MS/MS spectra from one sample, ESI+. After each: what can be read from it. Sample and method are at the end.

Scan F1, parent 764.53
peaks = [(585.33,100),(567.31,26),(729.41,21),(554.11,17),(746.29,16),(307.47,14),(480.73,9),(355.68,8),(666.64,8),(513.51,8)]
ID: Best ion formula, uncertain: C43H75NO8P+. The call may need more than this one scan. RT = 48.2 min Energy setting: 35.

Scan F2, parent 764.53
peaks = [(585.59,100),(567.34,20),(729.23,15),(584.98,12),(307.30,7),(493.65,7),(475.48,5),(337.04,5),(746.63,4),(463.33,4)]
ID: Best ion formula, uncertain: C43H75NO8P+. The call may need more than this one scan. RT = 47.9 min Energy setting: 35.

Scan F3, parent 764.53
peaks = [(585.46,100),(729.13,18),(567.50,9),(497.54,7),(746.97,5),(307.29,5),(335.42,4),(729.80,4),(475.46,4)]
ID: Best ion formula, uncertain: C43H75NO8P+. The call may need more than this one scan. RT = 47.9 min Energy setting: 35.

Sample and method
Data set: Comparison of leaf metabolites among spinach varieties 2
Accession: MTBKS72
